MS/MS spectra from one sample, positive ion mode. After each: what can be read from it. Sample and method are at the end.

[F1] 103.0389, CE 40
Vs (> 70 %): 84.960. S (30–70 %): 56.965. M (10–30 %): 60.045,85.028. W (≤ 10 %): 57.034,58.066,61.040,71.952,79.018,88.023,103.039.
Ion formula C4H7O3+; adduct and structure open. This scan alone may not settle the call. Some main peaks are unassigned, so the spectrum may be mixed. The spectrum may be mixed. Retention 2.0 min.

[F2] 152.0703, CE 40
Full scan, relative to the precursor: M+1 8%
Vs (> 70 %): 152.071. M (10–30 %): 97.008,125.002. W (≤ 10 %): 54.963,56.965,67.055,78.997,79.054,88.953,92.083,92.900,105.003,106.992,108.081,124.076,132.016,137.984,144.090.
Ion formula C8H10NO2+; adduct and structure open. Retention 2.0 min.

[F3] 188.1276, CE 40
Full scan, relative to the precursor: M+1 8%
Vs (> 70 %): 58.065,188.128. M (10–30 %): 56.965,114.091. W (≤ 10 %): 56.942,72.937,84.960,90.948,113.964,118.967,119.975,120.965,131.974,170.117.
Ion formula C9H18NO3+; adduct and structure open. This scan alone may not settle the call. (p = 0.91). Retention 2.1 min.
Structure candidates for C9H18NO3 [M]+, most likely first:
- 0.10 (4,4-dimethylmorpholin-4-ium-2-yl) propanoate, CCC(=O)OC1C[N+](C)(C)CCO1
- 0.90 something else
Peak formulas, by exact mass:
- 58.065 C3H8N+
- 114.091 C6H12NO+ (loss of C3H6O2)
- 188.128 precursor

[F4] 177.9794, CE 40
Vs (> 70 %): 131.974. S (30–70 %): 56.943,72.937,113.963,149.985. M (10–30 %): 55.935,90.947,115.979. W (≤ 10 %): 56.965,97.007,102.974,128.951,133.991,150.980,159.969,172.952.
Likely inorganic or metal-containing ion. (p = 0.80) The spectrum may be mixed. Retention 2.1 min.

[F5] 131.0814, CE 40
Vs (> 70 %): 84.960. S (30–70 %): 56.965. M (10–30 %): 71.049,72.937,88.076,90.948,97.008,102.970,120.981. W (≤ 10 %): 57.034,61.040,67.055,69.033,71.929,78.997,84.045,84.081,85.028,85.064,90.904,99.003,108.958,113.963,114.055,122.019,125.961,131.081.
Ion formula C5H11N2O2+; adduct and structure open. This scan alone may not settle the call. Some main peaks are unassigned, so the spectrum may be mixed. The spectrum may be mixed. Retention 2.1 min.

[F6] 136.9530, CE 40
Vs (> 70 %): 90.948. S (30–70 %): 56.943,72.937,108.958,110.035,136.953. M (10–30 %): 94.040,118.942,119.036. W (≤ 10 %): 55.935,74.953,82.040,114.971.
Likely inorganic or metal-containing ion. (p = 0.80) The spectrum may be mixed. Retention 2.1 min.

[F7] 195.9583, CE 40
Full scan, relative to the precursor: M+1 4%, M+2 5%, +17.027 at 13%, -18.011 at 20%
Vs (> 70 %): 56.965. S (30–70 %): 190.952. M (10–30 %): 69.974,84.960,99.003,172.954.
Likely inorganic or metal-containing ion. (p = 0.80). Retention 2.1 min.

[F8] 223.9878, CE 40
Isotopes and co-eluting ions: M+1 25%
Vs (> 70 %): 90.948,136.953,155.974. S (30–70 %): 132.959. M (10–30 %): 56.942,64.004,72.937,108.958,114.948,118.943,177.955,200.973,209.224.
Likely inorganic or metal-containing ion. (p = 0.80). Retention 2.1 min.

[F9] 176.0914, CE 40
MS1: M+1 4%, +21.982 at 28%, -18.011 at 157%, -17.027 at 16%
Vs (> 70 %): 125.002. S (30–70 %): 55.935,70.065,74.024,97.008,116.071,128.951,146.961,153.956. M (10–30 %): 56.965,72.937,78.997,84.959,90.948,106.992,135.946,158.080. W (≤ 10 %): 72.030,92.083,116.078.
Ion formula probably C7H14NO4+. Some main peaks are unassigned, so the spectrum may be mixed. Retention 2.2 min.

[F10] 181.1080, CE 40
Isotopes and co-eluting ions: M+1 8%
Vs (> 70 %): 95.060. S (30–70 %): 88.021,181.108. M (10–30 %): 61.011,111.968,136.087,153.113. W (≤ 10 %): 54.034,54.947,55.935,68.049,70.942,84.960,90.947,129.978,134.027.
Losses from the precursor: CO to 153.113, CH3NO to 136.087. Retention 2.2 min.

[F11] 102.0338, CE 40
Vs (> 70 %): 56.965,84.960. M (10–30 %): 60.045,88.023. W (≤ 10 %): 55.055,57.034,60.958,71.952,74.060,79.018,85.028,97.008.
No confident match or formula. The spectrum may be mixed. Retention 2.2 min.

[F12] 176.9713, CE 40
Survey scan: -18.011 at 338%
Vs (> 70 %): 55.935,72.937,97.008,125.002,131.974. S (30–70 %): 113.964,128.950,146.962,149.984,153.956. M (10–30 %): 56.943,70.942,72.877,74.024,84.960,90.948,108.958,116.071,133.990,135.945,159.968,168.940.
Likely inorganic or metal-containing ion. (p = 0.80). Retention 2.2 min.

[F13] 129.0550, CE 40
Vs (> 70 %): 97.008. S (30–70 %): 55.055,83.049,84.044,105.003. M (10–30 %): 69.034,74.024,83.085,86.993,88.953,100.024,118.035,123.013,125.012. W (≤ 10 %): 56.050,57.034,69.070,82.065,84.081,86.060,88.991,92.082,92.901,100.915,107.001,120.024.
Losses from the precursor: CH2O2 to 83.049, C2H2O3 to 55.055. The spectrum may be mixed. Retention 2.2 min.

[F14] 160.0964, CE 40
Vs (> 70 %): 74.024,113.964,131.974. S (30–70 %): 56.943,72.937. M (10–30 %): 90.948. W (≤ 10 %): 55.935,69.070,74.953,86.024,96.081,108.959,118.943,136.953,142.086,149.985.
C7H14NO3+; most likely C7H13NO3 as [M+H]+. No structure assigned. Some main peaks are unassigned, so the spectrum may be mixed. The spectrum may be mixed. Retention 2.2 min.

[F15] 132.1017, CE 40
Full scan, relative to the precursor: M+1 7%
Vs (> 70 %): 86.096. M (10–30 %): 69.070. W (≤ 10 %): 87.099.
Likely Isoleucine, CCC(C)C(N)C(=O)O or a close isomer (C6H13NO2, [M+H]+). Likely class: Carboxylic acids and derivatives. (p = 0.83). Retention 2.2 min.
Structure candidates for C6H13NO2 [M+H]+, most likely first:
- 0.83 Isoleucine, CCC(C)C(N)C(=O)O
- 0.17 something else
Peak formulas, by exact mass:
- 69.070 C5H9+ (loss of CH5NO2)
- 86.096 C5H12N+ (loss of CH2O2)

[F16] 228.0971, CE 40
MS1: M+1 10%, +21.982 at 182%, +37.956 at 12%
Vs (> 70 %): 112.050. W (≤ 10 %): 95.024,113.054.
[M+H]+ of C9H13N3O4; best candidate, uncertain: Deoxycytidine, N=c1ccn(C2CC(O)C(CO)O2)c(O)n1. (p = 0.51). Retention 2.2 min.
Structure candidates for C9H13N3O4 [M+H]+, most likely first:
- 0.51 Deoxycytidine, N=c1ccn(C2CC(O)C(CO)O2)c(O)n1
- 0.03 CC1OC(n2ccc(N)nc2=O)C(O)C1O
- 0.46 something else
Peak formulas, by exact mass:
- 95.024 C4H3N2O+
- 112.050 C4H6N3O+

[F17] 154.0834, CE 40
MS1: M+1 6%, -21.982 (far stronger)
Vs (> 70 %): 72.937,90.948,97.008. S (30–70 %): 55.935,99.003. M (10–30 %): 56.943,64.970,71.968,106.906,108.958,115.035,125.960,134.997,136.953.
Ion formula probably C6H13NNaO2+. Some main peaks are unassigned, so the spectrum may be mixed. Retention 2.2 min.

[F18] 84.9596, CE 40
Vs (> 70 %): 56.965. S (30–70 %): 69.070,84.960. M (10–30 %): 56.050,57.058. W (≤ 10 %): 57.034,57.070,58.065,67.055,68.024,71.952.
Losses from the precursor: CO to 56.965. Retention 2.3 min.

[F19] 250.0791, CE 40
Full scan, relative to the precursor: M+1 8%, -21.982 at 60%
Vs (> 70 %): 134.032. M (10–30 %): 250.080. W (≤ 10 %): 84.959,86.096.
Ion formula probably C9H13N3NaO4+. (p = 0.53). Retention 2.3 min.
Structure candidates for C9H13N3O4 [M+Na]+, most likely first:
- 0.14 Deoxycytidine, N=c1ccn(C2CC(O)C(CO)O2)c(O)n1
- 0.86 something else
Peak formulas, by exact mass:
- 134.032 C4H5N3NaO+
- 250.080 precursor

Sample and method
Sample origin: Canis lupus familiaris
Mass spectrometer: Thermo Q Exactive Orbitrap
Run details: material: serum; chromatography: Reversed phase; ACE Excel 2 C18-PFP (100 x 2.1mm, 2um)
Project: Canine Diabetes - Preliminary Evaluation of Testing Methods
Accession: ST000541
